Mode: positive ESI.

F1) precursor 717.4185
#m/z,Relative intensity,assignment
717.4185,1.00,C38H62NaO11+ (precursor)
519.2927,0.07,C27H44NaO8+ loss of C11H18O3
85.0291,0.05,C4H5O2+
61.0293,0.05,C2H5O2+
97.0290,0.05,C5H5O2+
67.0551,0.05,C5H7+
93.0705,0.05,C7H9+
73.0292,0.04,C3H5O2+
81.0707,0.04,C6H9+
91.0396,0.03,C3H7O3+
What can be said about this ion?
C38H62NaO11+; most likely C38H62O11 as [M+Na]+. No structure assigned. Collision energy 27.5.

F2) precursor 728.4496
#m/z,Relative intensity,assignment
184.0735,1.00,C5H15NO4P+
86.0971,0.33,C5H12N+
125.0001,0.23,C2H6O4P+
60.0817,0.06,C3H10N+
98.9847,0.04,H4O4P+
Identity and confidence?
Tentatively the lipid PS 32:4 (C38H66NO10P, [M+H]+). Collision energy 27.5.

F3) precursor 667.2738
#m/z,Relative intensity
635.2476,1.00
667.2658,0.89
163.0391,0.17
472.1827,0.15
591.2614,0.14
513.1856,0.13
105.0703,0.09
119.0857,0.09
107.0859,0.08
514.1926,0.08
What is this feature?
Mass differences fit CH4O to 635.2476. Low-mass fragments fit 119.0857 C9H11+, 107.0859 C8H11+, 105.0703 C8H9+. Collision energy 27.5.

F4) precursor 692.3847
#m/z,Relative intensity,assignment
211.1329,1.00,C12H19O3+
285.1696,0.88,C15H25O5+
81.0342,0.74,C5H5O+
495.2953,0.71,C27H43O8+ loss of C6H15NO6
193.1224,0.62,C12H17O2+
267.1591,0.37,C15H23O4+
91.0548,0.34,C7H7+
95.0497,0.33,C6H7O+
85.0291,0.31,C4H5O2+
81.0706,0.29,C6H9+
Annotation?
Tentatively the lipid MGDG 24:4;O4 (C33H54O14, [M+NH4]+). Collision energy 27.5.

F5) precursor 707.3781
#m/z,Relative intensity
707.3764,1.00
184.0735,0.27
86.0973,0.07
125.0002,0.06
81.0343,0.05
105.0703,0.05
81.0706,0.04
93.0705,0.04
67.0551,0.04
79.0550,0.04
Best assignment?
Low-mass fragments fit 105.0703 C8H9+. Collision energy 27.5.

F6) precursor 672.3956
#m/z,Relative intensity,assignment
475.3062,1.00,C28H43O6+ loss of C6H15NO6
93.0706,0.41,C7H9+
81.0706,0.38,C6H9+
67.0551,0.36,C5H7+
79.0549,0.34,C6H7+
91.0548,0.23,C7H7+
281.1751,0.23,C16H25O4+
269.1752,0.21,C15H25O4+
105.0705,0.19,C8H9+
95.0861,0.16,C7H11+
Annotation?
C34H58NO12+; most likely C34H54O12 as [M+NH4]+. No structure assigned. Collision energy 27.5.

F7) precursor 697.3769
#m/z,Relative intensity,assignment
697.3769,1.00,C34H58NaO13+ (precursor)
453.2101,0.07,C21H34NaO9+
485.2374,0.07,C22H38NaO10+
81.0706,0.06,C6H9+
67.0551,0.05,C5H7+
93.0705,0.05,C7H9+
61.0293,0.04,C2H5O2+
85.0291,0.03,C4H5O2+
97.0288,0.03,C5H5O2+
91.0548,0.03,C7H7+
Identity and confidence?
Tentative composition C34H58NaO13+. Collision energy 27.5.

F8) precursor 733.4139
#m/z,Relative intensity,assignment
733.4134,1.00,C38H62NaO12+ (precursor)
439.1941,0.09,C20H32NaO9+
93.0705,0.06,C7H9+
67.0552,0.05,C5H7+
535.2867,0.04,
61.0293,0.04,C2H5O2+
79.0551,0.04,C6H7+
135.1169,0.04,C10H15+
81.0706,0.04,C6H9+
91.0552,0.04,C7H7+
What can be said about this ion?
C38H62NaO12+; most likely C38H62O12 as [M+Na]+. No structure assigned. Collision energy 27.5.

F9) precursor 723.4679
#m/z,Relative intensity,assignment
81.0706,1.00,C6H9+
67.0551,0.64,C5H7+
93.0705,0.41,C7H9+
79.0549,0.40,C6H7+
91.0549,0.36,C7H7+
503.3735,0.36,C31H51O5+
95.0861,0.33,C7H11+
561.4160,0.31,C34H57O6+ loss of C6H10O5
105.0703,0.24,C8H9+
71.0500,0.23,C4H7O+
Identity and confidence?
Tentative composition C40H67O11+. Collision energy 27.5.

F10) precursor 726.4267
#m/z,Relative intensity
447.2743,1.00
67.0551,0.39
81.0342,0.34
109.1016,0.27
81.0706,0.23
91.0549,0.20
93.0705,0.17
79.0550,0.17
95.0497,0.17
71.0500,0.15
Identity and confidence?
Low-mass fragments fit 109.1016 C8H13+, 95.0497 C6H7O+, 93.0705 C7H9+, 91.0549 C7H7+. Commonly read as 91.0549 (benzyl or tropylium), though other structures fit. Collision energy 27.5.

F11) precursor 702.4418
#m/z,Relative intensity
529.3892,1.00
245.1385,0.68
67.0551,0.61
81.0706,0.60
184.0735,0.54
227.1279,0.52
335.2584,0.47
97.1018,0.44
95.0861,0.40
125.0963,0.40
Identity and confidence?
Low-mass fragments fit 125.0963 C8H13O+, 97.1018 C7H13+, 95.0861 C7H11+. Collision energy 27.5.

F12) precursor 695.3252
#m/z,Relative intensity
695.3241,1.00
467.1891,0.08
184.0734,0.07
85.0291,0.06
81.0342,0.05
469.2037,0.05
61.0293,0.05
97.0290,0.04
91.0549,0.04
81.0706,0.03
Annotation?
Low-mass fragments fit 97.0290 C5H5O2+. Collision energy 27.5.

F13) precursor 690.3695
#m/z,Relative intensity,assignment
493.2797,1.00,C27H41O8+ loss of C6H15NO6
283.1538,0.52,C15H23O5+
211.1330,0.49,C12H19O3+
81.0342,0.47,C5H5O+
285.1697,0.38,C15H25O5+
193.1224,0.28,C12H17O2+
91.0548,0.28,C7H7+
79.0549,0.26,C6H7+
81.0706,0.24,C6H9+
93.0705,0.22,C7H9+
Identity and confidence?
Tentatively the lipid MGDG 24:5;O4 (C33H52O14, [M+NH4]+). Collision energy 27.5.

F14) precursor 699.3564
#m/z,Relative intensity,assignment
699.3560,1.00,C33H56NaO14+ (precursor)
537.3035,0.17,C27H46NaO9+ loss of C6H10O5
347.0939,0.01,
301.2016,0.01,C16H29O5+
185.0425,0.01,C6H10NaO5+
538.3080,0.01,
Annotation?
Tentative composition C33H56NaO14+. Collision energy 27.5.

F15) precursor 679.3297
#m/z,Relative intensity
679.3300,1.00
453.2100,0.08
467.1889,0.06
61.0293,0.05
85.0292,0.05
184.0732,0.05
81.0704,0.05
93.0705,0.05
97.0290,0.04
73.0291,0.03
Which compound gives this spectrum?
Low-mass fragments fit 97.0290 C5H5O2+, 93.0705 C7H9+, 81.0704 C6H9+. Collision energy 27.5.

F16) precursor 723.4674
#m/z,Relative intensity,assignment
81.0706,1.00,C6H9+
67.0551,0.73,C5H7+
93.0705,0.43,C7H9+
95.0861,0.39,C7H11+
79.0549,0.36,C6H7+
91.0549,0.32,C7H7+
55.0551,0.29,C4H7+
105.0703,0.27,C8H9+
503.3737,0.27,C31H51O5+
107.0860,0.24,C8H11+
What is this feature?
Tentative composition C40H67O11+. Collision energy 27.5.

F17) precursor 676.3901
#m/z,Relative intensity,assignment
479.3006,1.00,C27H43O7+ loss of C6H15NO6
81.0706,0.45,C6H9+
269.1749,0.44,C15H25O4+
81.0342,0.34,C5H5O+
285.1697,0.32,C15H25O5+
211.1330,0.30,C12H19O3+
67.0551,0.29,C5H7+
79.0549,0.26,C6H7+
93.0705,0.25,C7H9+
91.0548,0.23,C7H7+
Identity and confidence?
C33H58NO13+; most likely C33H54O13 as [M+NH4]+. No structure assigned. Collision energy 27.5.

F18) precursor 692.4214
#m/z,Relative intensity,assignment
463.3057,1.00,
81.0706,0.88,C6H9+
67.0551,0.59,C5H7+
437.2903,0.46,C25H41O6+
93.0705,0.38,C7H9+
495.3337,0.36,C28H47O7+ loss of C6H15NO6
107.0859,0.25,C8H11+
79.0550,0.23,C6H7+
269.1747,0.23,C15H25O4+
149.1326,0.21,C11H17+
Identity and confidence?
Tentative composition C34H62NO13+. Collision energy 27.5.

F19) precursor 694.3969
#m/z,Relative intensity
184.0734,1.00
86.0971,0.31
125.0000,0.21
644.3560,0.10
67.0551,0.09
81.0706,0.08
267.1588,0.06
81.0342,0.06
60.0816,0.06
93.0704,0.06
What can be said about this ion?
Low-mass fragments fit 93.0704 C7H9+, 86.0971 C5H12N+. Collision energy 27.5.

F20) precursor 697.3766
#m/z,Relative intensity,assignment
697.3770,1.00,C34H58NaO13+ (precursor)
453.2096,0.08,C21H34NaO9+
81.0706,0.08,C6H9+
485.2376,0.07,
67.0551,0.05,C5H7+
85.0291,0.05,C4H5O2+
61.0294,0.04,C2H5O2+
625.3202,0.04,C30H50NaO12+ loss of C4H8O
97.0290,0.04,C5H5O2+
71.0499,0.03,C4H7O+
Annotation?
Tentative composition C34H58NaO13+. Collision energy 27.5.

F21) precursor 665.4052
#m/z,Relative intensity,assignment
177.0548,1.00,C10H9O3+
145.0285,0.45,C9H5O2+
117.0338,0.19,C8H5O+
119.0859,0.16,C9H11+
95.0861,0.15,C7H11+
107.0860,0.14,C8H11+
407.3315,0.14,C29H43O+
201.1641,0.13,C15H21+
453.3364,0.11,C30H45O3+
145.1012,0.11,C11H13+
What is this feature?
C40H57O8+; most likely C40H56O8 as [M+H]+. No structure assigned. Class: Prenol lipids. Collision energy 27.5.
Ranked candidates for C40H56O8 [M+H]+: 3-O-trans-Feruloyleuscaphic acid, COc1cc(C=CC(=O)OC2C(O)CC3(C)C(CCC4(C)C3CC=C3C5C(C(=O)O)(CCC(C)C5(C)O)CCC34C)C2(C)C)ccc1O (14%); COc1cc(C=CC(=O)OCC2(C)C(O)C(O)CC3(C)C2CCC2(C)C3CC=C3C4CC(C)(C)CCC4(C(=O)O)CCC32C)ccc1O (in silico) (3%); none of these (83%)

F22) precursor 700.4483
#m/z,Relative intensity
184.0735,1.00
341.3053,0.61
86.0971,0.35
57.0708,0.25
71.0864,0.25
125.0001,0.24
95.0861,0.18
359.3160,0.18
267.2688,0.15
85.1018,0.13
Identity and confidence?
Low-mass fragments fit 95.0861 C7H11+, 85.1018 C6H13+. Collision energy 27.5.

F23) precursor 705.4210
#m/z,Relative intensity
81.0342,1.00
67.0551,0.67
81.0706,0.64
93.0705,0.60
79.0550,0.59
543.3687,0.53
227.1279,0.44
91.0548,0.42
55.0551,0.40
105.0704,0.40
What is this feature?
Mass differences fit C6H10O5 to 543.3687. Low-mass fragments fit 105.0704 C8H9+, 93.0705 C7H9+, 91.0548 C7H7+. Commonly read as 91.0548 (benzyl or tropylium), though other structures fit. Collision energy 27.5.

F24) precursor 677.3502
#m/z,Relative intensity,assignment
677.3506,1.00,C34H54NaO12+ (precursor)
81.0706,0.10,C6H9+
93.0705,0.10,C7H9+
67.0551,0.09,C5H7+
79.0549,0.07,C6H7+
95.0861,0.07,C7H11+
453.2108,0.06,C21H34NaO9+
261.2218,0.06,C18H29O+
465.2106,0.06,C22H34NaO9+
61.0293,0.05,C2H5O2+
Annotation?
Tentative composition C34H54NaO12+. Collision energy 27.5.

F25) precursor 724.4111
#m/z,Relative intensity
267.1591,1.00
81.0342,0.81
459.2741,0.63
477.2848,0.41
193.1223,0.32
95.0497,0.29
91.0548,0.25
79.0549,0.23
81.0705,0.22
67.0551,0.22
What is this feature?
Low-mass fragments fit 95.0497 C6H7O+, 91.0548 C7H7+. Commonly read as 91.0548 (benzyl or tropylium), though other structures fit. Tentative formulas, best first: C38H64NO8P2+, score 0.11. Collision energy 27.5.

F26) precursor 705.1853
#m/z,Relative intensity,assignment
705.1852,1.00,C27H38NaO20+ (precursor)
543.1319,0.33,C21H28NaO15+ loss of C6H10O5
245.0519,0.02,
Annotation?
Tentative composition C27H38NaO20+. Collision energy 27.5.

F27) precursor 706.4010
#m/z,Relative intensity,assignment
509.3115,1.00,C28H45O8+ loss of C6H15NO6
451.2694,0.95,C25H39O7+
81.0706,0.87,C6H9+
67.0551,0.51,C5H7+
477.2850,0.43,
93.0705,0.31,C7H9+
91.0548,0.26,C7H7+
79.0549,0.25,C6H7+
71.0500,0.24,C4H7O+
163.1121,0.21,C11H15O+
Which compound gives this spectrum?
Tentatively the lipid MGDG 25:4;O4 (C34H56O14, [M+NH4]+). Collision energy 27.5.

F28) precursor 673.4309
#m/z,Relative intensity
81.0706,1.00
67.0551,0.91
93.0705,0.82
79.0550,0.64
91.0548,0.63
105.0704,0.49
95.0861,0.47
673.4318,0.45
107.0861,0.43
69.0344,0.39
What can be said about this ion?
Low-mass fragments fit 107.0861 C8H11+, 105.0704 C8H9+, 95.0861 C7H11+, 93.0705 C7H9+, 91.0548 C7H7+. Commonly read as 91.0548 (benzyl or tropylium), though other structures fit. Collision energy 27.5.

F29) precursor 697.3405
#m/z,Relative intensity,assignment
697.3406,1.00,C33H54NaO14+ (precursor)
469.2051,0.13,C21H34NaO10+
85.0291,0.07,C4H5O2+
81.0342,0.05,C5H5O+
61.0294,0.04,C2H5O2+
97.0290,0.04,C5H5O2+
91.0549,0.03,C7H7+
73.0293,0.03,C3H5O2+
105.0703,0.03,C8H9+
69.0343,0.02,C4H5O+
Identity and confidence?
Tentatively the lipid MGDG 24:4;O4 (C33H54O14, [M+Na]+). Collision energy 27.5.

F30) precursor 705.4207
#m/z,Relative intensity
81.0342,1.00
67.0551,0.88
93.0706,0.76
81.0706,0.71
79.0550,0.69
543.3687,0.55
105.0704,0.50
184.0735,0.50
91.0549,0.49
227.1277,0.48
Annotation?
Mass differences fit C6H10O5 to 543.3687. Low-mass fragments fit 105.0704 C8H9+. Collision energy 27.5.

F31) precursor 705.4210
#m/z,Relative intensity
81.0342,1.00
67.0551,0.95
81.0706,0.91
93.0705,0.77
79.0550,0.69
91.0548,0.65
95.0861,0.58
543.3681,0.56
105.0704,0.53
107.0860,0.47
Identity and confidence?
Mass differences fit C6H10O5 to 543.3681. Low-mass fragments fit 107.0860 C8H11+, 105.0704 C8H9+, 95.0861 C7H11+, 93.0705 C7H9+, 91.0548 C7H7+. Commonly read as 91.0548 (benzyl or tropylium), though other structures fit. Collision energy 27.5.

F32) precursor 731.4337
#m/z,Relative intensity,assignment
731.4341,1.00,C39H64NaO11+ (precursor)
453.2092,0.08,C21H34NaO9+
81.0705,0.07,C6H9+
85.0291,0.06,C4H5O2+
67.0551,0.06,C5H7+
61.0293,0.06,C2H5O2+
519.2937,0.05,C27H44NaO8+
93.0704,0.05,C7H9+
79.0549,0.04,C6H7+
73.0292,0.04,C3H5O2+
Annotation?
C39H64NaO11+; most likely C39H64O11 as [M+Na]+. No structure assigned. Collision energy 27.5.

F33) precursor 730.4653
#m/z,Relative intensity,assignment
184.0735,1.00,C5H15NO4P+
86.0971,0.35,C5H12N+
125.0001,0.24,C2H6O4P+
60.0817,0.07,C3H10N+
730.4659,0.05,C38H69NO10P+ (precursor)
Which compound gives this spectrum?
Likely the lipid PC 30:4;O2 (C38H69NO10P, [M]+). Collision energy 27.5.

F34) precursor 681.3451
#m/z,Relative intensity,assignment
681.3452,1.00,C33H54NaO13+ (precursor)
469.2042,0.08,C21H34NaO10+
85.0290,0.05,C4H5O2+
453.2100,0.05,C21H34NaO9+
81.0707,0.05,C6H9+
61.0292,0.04,C2H5O2+
97.0290,0.03,C5H5O2+
93.0704,0.03,C7H9+
81.0342,0.03,C5H5O+
67.0550,0.03,C5H7+
Best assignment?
C33H54NaO13+; most likely C33H54O13 as [M+Na]+. No structure assigned. Collision energy 27.5.

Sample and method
Organism listed for the study: Punica granatum
MS platform: Q Exactive
Study: Reference metabolome of Punica granatum, several tissues, redundant spectra removed
